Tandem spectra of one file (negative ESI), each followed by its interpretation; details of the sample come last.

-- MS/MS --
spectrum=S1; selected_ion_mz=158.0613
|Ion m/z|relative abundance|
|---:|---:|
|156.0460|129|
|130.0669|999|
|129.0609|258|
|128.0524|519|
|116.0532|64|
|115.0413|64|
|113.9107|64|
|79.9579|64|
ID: Likely formula C10H9NO ([M-H]-, ion C10H8NO-). Likely class: Indoles and derivatives. A better scan would help confirm this. Confidence 0.93. The spectrum may be mixed. Eluted at 0.6 min.
Chance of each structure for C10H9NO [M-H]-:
Indole-3-acetaldehyde, O=CCc1c[nH]c2ccccc12, p=0.26
Cc1[nH]c2ccccc2c1C=O, p=0.04
4-methyl-1H-indole-3-carbaldehyde, Cc1cccc2[nH]cc(C=O)c12, p=0.04
none of these, p=0.66
Annotated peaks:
130.0669 C9H8N- (loss of CO)

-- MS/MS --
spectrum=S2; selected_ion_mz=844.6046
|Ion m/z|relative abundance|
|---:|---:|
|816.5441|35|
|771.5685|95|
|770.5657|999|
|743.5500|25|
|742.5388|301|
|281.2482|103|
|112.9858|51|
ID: Probably PC 36:2, C44H84NO8P, as [M+CH3COO]-. Confidence 0.85. Eluted at 0.6 min.
Annotated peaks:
281.2482 C18H33O2-
742.5388 C41H77NO8P- (loss of C5H10O2)
770.5657 C43H81NO8P- (loss of C3H6O2)

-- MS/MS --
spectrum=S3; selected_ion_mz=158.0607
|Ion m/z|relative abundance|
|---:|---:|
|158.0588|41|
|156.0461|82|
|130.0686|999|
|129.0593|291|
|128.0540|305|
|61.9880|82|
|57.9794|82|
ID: Likely formula C10H9NO ([M-H]-, ion C10H8NO-). Eluted at 0.6 min.

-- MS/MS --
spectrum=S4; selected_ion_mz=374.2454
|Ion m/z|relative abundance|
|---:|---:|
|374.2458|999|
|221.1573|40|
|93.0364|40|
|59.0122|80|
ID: Tentative composition C21H32N3O3-. Likely class: Benzene and substituted derivatives. Another ion of the same compound would help confirm this. Confidence 0.73. Eluted at 0.6 min.

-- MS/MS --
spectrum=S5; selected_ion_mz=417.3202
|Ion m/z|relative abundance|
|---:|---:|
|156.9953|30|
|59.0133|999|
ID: Ion formula C23H45O6-; adduct and structure open. A better scan would help confirm this. Confidence 0.91. Eluted at 0.6 min.
Annotated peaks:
59.0133 C2H3O2-

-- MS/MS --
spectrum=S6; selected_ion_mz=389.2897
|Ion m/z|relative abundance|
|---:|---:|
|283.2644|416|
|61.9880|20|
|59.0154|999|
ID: Ion formula C21H41O6-; adduct and structure open. A better scan would help confirm this. Much of the strong signal is not assigned to this ion. Eluted at 0.6 min.

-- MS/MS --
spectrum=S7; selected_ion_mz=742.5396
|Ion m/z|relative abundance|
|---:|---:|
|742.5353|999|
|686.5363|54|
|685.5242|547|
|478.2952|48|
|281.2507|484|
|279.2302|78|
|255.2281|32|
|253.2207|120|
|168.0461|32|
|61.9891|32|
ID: Ion formula C41H77NO8P-; adduct and structure open. Eluted at 0.7 min.

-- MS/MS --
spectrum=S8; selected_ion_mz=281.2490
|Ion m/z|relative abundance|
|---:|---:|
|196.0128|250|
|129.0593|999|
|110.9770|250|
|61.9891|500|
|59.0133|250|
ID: Tentative composition C18H33O2-. A better scan would help confirm this. Eluted at 0.7 min.

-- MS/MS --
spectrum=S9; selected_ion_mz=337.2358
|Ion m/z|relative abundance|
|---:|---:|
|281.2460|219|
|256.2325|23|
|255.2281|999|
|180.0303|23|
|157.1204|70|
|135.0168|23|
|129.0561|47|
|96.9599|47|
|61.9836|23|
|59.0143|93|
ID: Tentative composition C18H34NaO4-. Another ion of the same compound would help confirm this. Eluted at 0.7 min.

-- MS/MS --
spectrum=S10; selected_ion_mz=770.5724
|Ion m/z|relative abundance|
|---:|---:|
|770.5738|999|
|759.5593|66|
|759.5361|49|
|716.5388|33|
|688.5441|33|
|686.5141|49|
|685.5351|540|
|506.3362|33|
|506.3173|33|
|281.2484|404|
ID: Tentative composition C43H81NO8P-. Another ion of the same compound would help confirm this. Eluted at 0.7 min.

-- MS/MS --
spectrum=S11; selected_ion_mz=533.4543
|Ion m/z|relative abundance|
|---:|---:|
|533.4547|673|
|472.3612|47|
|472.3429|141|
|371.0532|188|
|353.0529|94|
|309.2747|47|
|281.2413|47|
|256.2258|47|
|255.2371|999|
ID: Tentative composition C34H61O4-. A better scan would help confirm this. Much of the strong signal is not assigned to this ion. Eluted at 0.7 min.

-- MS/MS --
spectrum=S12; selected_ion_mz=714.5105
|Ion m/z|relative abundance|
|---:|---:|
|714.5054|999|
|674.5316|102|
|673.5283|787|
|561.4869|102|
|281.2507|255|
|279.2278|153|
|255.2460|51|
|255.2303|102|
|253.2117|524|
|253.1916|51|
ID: Tentative composition C39H73NO8P-. Much of the strong signal is not assigned to this ion. Eluted at 0.7 min.

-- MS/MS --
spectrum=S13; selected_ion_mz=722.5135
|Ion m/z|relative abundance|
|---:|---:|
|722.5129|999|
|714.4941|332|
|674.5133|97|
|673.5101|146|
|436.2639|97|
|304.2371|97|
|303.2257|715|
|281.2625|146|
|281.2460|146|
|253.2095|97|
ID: Probably PE O-36:5, C41H74NO7P, as [M-H]-. Eluted at 0.7 min.

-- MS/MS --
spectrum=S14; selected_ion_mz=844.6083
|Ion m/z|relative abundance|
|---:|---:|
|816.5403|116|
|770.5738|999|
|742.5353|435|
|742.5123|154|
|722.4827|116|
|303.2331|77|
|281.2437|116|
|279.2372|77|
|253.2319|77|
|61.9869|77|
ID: Tentative composition C46H87NO10P-. Likely class: Glycerophospholipids. Confidence 0.87. Eluted at 0.7 min.
Annotated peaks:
303.2331 C20H31O2-
742.5123 C44H73NO6P- (loss of C2H14O4)
742.5353 C41H77NO8P- (loss of C5H10O2)

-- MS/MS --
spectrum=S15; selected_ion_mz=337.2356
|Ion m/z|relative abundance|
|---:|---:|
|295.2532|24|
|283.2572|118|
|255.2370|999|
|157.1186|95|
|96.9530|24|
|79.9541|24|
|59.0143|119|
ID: Tentative composition C18H34NaO4-. Another ion of the same compound would help confirm this. Much of the strong signal is not assigned to this ion. Eluted at 0.7 min.

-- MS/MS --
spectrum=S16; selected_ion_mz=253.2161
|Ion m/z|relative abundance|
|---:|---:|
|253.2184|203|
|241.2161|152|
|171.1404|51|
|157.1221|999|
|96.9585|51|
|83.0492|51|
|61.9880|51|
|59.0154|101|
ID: A weak lead: FA 16:1, C16H30O2, [M-H]-. A better scan would help confirm this. Confidence 0.60. Eluted at 0.7 min.
Annotated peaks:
83.0492 C5H7O- (loss of C11H22O)
157.1221 C9H17O2- (loss of C7H12)
171.1404 C10H19O2- (loss of C6H10)
253.2184 C16H29O2- (precursor)

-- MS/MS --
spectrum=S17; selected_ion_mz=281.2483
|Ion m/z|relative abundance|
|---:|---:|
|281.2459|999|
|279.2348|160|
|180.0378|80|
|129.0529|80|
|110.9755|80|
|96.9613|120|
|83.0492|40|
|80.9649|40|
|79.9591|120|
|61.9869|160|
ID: Tentative composition C18H33O2-. A better scan would help confirm this. Eluted at 0.7 min.

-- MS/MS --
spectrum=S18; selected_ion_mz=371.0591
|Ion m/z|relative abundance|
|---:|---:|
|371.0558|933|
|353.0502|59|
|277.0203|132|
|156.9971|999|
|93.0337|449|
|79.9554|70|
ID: Tentatively 2-[hydroxy-bis(4-hydroxyphenyl)methyl]benzenesulfonic acid, O=S(=O)(O)c1ccccc1C(O)(c1ccc(O)cc1)c1ccc(O)cc1 (C19H16O6S, [M-H]-). Confidence 0.59. Eluted at 0.7 min.
Chance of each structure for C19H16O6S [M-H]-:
2-[hydroxy-bis(4-hydroxyphenyl)methyl]benzenesulfonic acid, O=S(=O)(O)c1ccccc1C(O)(c1ccc(O)cc1)c1ccc(O)cc1, p=0.59
none of these, p=0.41
Annotated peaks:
93.0337 C6H5O-
156.9971 C6H5O3S-
353.0502 C19H13O5S- (loss of H2O)
371.0558 C19H15O6S- (precursor)

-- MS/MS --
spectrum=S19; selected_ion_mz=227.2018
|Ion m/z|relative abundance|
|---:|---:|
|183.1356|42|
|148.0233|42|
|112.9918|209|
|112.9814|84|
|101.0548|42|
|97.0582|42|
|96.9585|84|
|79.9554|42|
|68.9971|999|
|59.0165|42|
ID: Tentative composition C14H27O2-. Eluted at 0.7 min.

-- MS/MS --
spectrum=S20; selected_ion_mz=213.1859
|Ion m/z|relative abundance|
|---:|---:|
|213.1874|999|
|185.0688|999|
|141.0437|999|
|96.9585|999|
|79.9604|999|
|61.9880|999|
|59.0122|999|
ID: Tentative composition C13H25O2-. Much of the strong signal is not assigned to this ion. Eluted at 0.7 min.

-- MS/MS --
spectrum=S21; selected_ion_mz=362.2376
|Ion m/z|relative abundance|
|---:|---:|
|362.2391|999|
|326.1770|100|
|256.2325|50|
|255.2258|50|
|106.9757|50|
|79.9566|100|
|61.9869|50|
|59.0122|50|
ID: Tentative composition C18H36NO4S-. A better scan would help confirm this. Eluted at 0.7 min.

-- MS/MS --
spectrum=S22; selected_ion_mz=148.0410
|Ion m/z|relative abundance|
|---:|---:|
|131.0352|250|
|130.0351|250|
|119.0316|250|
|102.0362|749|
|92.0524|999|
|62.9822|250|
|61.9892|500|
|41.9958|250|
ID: Ion formula C8H6NO2-; adduct and structure open. Much of the strong signal is not assigned to this ion. Eluted at 0.7 min.

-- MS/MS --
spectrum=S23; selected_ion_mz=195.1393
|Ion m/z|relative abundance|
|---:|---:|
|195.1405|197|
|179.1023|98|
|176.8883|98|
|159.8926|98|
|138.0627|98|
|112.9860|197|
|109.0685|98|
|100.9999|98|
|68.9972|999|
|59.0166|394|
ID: Tentative composition C12H19O2-. Confidence 0.55. Eluted at 0.7 min.
Annotated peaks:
68.9972 C3HO2- (loss of C9H18)
195.1405 C12H19O2- (precursor)

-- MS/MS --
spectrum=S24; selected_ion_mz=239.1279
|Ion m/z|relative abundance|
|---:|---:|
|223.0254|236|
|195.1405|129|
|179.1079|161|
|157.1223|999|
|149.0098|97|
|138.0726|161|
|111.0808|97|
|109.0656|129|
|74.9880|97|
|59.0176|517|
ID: Ion formula C13H19O4-; adduct and structure open. A better scan would help confirm this. Confidence 0.95. Eluted at 0.7 min.
Annotated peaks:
109.0656 C7H9O- (loss of C6H10O3)
111.0808 C7H11O- (loss of C6H8O3)
157.1223 C9H17O2- (loss of C4H2O2)
179.1079 C11H15O2- (loss of C2H4O2)
195.1405 C12H19O2- (loss of CO2)

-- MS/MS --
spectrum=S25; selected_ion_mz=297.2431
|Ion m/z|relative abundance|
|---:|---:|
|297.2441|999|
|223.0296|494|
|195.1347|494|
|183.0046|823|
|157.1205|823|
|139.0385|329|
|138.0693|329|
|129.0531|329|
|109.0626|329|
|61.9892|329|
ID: Tentative composition C18H33O3-. A better scan would help confirm this. Much of the strong signal is not assigned to this ion. The spectrum may be mixed. Eluted at 0.7 min.

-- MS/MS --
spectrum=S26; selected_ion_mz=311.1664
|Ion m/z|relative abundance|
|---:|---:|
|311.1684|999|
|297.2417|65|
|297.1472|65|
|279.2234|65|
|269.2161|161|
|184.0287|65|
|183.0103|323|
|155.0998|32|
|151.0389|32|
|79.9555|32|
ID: Tentative composition C17H27O3S-. A better scan would help confirm this. Eluted at 0.7 min.

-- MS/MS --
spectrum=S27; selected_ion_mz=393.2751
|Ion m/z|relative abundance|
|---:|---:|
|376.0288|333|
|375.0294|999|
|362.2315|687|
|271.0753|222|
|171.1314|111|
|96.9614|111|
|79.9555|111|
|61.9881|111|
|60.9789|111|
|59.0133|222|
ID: Precursor loses CH5N to 362.2315. Fragments with one fitting formula: 59.0133 C2H3O2-. The spectrum may be mixed. Eluted at 0.7 min.

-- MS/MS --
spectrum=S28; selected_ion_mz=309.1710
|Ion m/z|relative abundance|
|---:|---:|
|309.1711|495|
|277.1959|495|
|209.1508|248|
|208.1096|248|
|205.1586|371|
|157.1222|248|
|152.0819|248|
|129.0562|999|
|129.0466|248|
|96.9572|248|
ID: Tentative composition C17H25O5-. The call may need more than this one scan. Eluted at 0.7 min.

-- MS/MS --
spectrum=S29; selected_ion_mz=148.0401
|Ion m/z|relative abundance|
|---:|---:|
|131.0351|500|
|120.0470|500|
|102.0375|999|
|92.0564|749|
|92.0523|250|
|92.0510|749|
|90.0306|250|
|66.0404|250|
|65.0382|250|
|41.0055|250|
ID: Ion formula C8H6NO2-; adduct and structure open. Eluted at 0.8 min.

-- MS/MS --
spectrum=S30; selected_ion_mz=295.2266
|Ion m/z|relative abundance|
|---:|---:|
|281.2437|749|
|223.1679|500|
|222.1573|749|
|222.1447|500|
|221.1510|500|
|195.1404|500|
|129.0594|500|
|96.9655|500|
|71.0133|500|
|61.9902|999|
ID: Tentative composition C18H31O3-. A better scan would help confirm this. Much of the strong signal is not assigned to this ion. The spectrum may be mixed. Eluted at 0.8 min.

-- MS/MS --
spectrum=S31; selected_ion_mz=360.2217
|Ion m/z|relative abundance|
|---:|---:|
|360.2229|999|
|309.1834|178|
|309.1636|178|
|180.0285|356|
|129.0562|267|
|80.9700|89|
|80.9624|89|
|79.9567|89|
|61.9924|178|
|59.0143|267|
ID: Fragments with one fitting formula: 59.0143 C2H3O2-. Formula candidates: C18H34NO4S- 0.28. Eluted at 0.8 min.

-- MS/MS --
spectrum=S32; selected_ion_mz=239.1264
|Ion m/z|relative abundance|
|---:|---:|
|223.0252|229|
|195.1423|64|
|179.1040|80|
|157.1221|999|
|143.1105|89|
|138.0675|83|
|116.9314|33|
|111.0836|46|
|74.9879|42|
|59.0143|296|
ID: Tentatively Capric acid, CCCCCCCCCC(=O)O (C10H20O2, [M-H+HCOONa]-). Another ion of the same compound would help confirm this. Confidence 0.56. Eluted at 0.8 min.
Annotated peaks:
59.0143 C2H3O2- (loss of C9H17NaO2)
157.1221 C9H17O2- (loss of C2H3NaO2)
179.1040 C9H16NaO2- (loss of C2H4O2)

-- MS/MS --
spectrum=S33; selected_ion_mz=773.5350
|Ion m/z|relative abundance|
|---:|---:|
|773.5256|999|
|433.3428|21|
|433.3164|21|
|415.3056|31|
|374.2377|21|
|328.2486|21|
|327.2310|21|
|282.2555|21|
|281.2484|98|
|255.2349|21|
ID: Likely formula C42H79O10P ([M-H]-, ion C42H78O10P-). Likely class: Glycerophospholipids. Confidence 0.79. Eluted at 0.8 min.
Annotated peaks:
255.2349 C16H31O2-
281.2484 C18H33O2-
415.3056 C23H43O6-
433.3164 C23H45O7-
433.3428 C24H50O4P-
773.5256 C42H78O10P- (precursor)

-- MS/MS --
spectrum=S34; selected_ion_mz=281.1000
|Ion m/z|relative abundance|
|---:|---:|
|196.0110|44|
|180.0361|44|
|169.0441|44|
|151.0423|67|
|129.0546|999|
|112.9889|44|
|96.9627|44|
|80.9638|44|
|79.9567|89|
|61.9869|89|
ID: Formula candidates: C10H21N2O3S2- 0.22. The spectrum may be mixed. Eluted at 0.8 min.

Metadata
Organism or sample type: Homo sapiens
Acquired on: ABI Sciex 6600 TripleTOF
Preparation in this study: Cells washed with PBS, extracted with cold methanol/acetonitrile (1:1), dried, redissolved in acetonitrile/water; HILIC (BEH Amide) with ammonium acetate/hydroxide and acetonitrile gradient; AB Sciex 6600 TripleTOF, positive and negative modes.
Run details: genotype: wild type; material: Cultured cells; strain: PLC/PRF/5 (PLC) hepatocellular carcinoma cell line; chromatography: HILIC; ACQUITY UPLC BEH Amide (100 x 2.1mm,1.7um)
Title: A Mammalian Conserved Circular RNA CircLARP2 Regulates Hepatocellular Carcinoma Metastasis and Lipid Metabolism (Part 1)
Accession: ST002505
